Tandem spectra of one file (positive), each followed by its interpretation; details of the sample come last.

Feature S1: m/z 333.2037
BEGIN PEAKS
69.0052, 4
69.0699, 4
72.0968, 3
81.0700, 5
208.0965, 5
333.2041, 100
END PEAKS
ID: Best ion formula, uncertain: C18H30NaO4+. This scan alone may not settle the call. Observed at 5.9 min.

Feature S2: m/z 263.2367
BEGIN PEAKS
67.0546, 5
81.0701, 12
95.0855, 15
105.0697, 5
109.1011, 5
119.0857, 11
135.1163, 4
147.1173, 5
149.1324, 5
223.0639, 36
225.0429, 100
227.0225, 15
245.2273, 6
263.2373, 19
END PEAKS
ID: Composition C18H31O+; not identified further. Some main peaks are unassigned, so the spectrum may be mixed. Observed at 5.9 min.

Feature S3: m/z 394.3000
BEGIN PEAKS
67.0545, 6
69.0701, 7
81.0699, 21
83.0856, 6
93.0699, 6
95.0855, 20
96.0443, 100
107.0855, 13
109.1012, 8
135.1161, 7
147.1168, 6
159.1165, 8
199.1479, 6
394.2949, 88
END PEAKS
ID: Small ions: 159.1165 C12H15+, 147.1168 C11H15+, 135.1161 C10H15+, 109.1012 C8H13+, 107.0855 C8H11+, 96.0443 C5H6NO+, 95.0855 C7H11+, 93.0699 C7H9+, 83.0856 C6H11+, 81.0699 C6H9+, 69.0701 C5H9+, 67.0545 C5H7+. Observed at 5.7 min.

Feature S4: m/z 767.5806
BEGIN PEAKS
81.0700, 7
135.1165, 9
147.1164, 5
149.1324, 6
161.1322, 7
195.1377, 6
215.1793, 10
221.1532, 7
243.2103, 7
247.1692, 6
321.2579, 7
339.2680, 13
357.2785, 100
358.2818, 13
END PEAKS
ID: Tentatively CC(CCC(=O)OC1CCC2(C)C(CCC3C2CC(O)C2(C)C(C(C)CCC(=O)O)CCC32)C1)C1CCC2C3CCC4CC(O)CCC4(C)C3CC(O)C12C or a related isomer (C48H78O7, [M+H]+). Likely class: Steroids and steroid derivatives. (p = 0.51). Observed at 5.8 min.
Annotated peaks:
81.0700: C6H9+
135.1165: C10H15+
147.1164: C11H15+
149.1324: C11H17+
161.1322: C12H17+
195.1377: C12H19O2+
215.1793: C16H23+
221.1532: C14H21O2+
243.2103: C18H27+
247.1692: C16H23O2+
321.2579: C24H33+
339.2680: C24H35O+
357.2785: C24H37O2+

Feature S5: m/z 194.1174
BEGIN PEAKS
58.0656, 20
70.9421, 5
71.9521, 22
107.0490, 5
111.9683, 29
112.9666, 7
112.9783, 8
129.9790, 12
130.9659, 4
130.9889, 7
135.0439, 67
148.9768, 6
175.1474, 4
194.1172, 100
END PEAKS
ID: C11H16NO2+; most likely C11H16NO2 as [M]+. No structure assigned. (p = 0.79). Observed at 5.7 min.
Structure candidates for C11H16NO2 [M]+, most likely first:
(4-carboxyphenyl)methyl-trimethylazanium, C[N+](C)(C)Cc1ccc(C(=O)O)cc1, p=0.48
(3-carboxyphenyl)methyl-trimethylazanium, C[N+](C)(C)Cc1cccc(C(=O)O)c1, p=0.03
something else, p=0.49
Annotated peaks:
58.0656: C3H8N+ (C8H8O2 lost)
107.0490: C7H7O+ (C4H9NO lost)
135.0439: C8H7O2+ (C3H9N lost)
194.1172: C11H16NO2+ precursor

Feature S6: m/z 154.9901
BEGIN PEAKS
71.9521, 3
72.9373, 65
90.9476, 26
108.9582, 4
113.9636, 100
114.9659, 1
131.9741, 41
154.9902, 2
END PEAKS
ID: Likely inorganic or metal-containing ion. (p = 0.80). Observed at 5.7 min.

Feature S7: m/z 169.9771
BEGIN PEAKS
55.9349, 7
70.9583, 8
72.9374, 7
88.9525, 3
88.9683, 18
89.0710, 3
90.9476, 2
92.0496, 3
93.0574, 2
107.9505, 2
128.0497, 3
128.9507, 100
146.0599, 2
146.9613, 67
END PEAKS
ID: Likely inorganic or metal-containing ion. (p = 0.80). Observed at 5.9 min.

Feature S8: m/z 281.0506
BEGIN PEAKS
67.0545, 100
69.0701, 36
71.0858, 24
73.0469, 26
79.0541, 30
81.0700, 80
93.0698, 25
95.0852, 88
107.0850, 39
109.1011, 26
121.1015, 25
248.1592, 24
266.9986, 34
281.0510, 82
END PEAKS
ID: Likely siloxane background ion. This scan alone may not settle the call. (p = 0.93). Observed at 5.9 min.

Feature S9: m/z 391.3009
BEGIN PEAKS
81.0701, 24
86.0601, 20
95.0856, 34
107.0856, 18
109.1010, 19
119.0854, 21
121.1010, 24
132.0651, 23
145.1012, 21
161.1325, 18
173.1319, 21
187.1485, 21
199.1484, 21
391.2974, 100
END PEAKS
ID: Best ion formula, uncertain: C28H39O+. Another ion of the same compound would help confirm this. (p = 0.61). Observed at 5.8 min.
Annotated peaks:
81.0701: C6H9+
95.0856: C7H11+
107.0856: C8H11+
109.1010: C8H13+
119.0854: C9H11+
121.1010: C9H13+
145.1012: C11H13+
161.1325: C12H17+
173.1319: C13H17+
187.1485: C14H19+
199.1484: C15H19+ (C13H20O lost)
391.2974: C28H39O+ precursor

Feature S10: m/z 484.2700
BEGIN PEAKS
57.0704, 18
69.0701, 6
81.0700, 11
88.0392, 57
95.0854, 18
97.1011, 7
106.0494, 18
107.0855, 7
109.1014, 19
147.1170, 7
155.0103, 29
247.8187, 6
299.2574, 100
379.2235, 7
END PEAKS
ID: Small ions: 147.1170 C11H15+, 109.1014 C8H13+, 107.0855 C8H11+, 106.0494 C3H8NO3+, 97.1011 C7H13+, 95.0854 C7H11+, 88.0392 C3H6NO2+, 81.0700 C6H9+, 69.0701 C5H9+, 57.0704 C4H9+. Observed at 5.7 min.

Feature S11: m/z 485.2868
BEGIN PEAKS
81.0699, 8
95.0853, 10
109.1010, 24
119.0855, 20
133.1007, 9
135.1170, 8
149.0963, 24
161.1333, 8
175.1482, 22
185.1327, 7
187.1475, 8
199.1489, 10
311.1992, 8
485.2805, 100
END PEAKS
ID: Small ions: 149.0963 C10H13O+, 135.1170 C10H15+, 133.1007 C10H13+, 119.0855 C9H11+, 109.1010 C8H13+, 95.0853 C7H11+, 81.0699 C6H9+. Observed at 5.7 min.

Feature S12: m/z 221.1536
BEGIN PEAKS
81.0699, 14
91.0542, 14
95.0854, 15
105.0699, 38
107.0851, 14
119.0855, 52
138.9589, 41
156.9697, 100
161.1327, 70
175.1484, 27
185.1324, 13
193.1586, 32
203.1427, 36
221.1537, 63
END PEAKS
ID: C14H21O2+; most likely C14H20O2 as [M+H]+. No structure assigned. (p = 0.87). Observed at 5.7 min.
Annotated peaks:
81.0699: C6H9+ (C8H12O2 lost)
91.0542: C7H7+ (C7H14O2 lost)
95.0854: C7H11+ (C7H10O2 lost)
105.0699: C8H9+ (C6H12O2 lost)
107.0851: C8H11+ (C6H10O2 lost)
119.0855: C9H11+ (C5H10O2 lost)
161.1327: C12H17+ (C2H4O2 lost)
175.1484: C13H19+ (CH2O2 lost)
185.1324: C14H17+ (2 H2O lost)
193.1586: C13H21O+ (CO lost)
203.1427: C14H19O+ (H2O lost)
221.1537: C14H21O2+ precursor

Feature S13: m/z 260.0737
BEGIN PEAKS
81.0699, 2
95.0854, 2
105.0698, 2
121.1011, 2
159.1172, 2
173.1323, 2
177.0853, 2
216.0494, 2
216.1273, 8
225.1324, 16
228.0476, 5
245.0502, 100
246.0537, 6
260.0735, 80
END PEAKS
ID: C14H14NO2S+; most likely C14H13NO2S as [M+H]+. No structure assigned. This scan alone may not settle the call. (p = 0.85). Observed at 5.7 min.
Annotated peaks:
228.0476: C13H10NOS+ (CH4O lost)
245.0502: C13H11NO2S+•
260.0735: C14H14NO2S+ precursor

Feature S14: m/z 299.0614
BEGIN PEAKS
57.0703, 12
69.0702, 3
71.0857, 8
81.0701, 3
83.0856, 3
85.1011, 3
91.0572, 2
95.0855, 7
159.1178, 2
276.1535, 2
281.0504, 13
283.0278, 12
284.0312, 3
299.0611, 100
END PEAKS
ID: Neutral losses: H2O to 281.0504. Small ions: 95.0855 C7H11+, 85.1011 C6H13+, 83.0856 C6H11+, 81.0701 C6H9+, 71.0857 C5H11+, 69.0702 C5H9+, 57.0703 C4H9+. Observed at 5.9 min.

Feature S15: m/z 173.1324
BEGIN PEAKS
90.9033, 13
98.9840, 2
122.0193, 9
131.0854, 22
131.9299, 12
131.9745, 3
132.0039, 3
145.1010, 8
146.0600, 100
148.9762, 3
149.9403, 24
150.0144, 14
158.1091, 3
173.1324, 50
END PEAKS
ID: Best ion formula, uncertain: C13H17+. Some main peaks are unassigned, so the spectrum may be mixed. Observed at 5.9 min.

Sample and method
Species: Mus musculus
Mass spectrometer: Q Exactive
Sample metadata: time: pre sleep deprivation; strain: C57BL/6N; method: C18 reverse phase, positive mode, Q Exactive; material: stool; latitude and longitude as deposited: 42.06 N, 87.67 W; extract: methanol-water (1:1); sleep: ad libitum; treatment: MV
Project: ONR Primary - Stool
Repository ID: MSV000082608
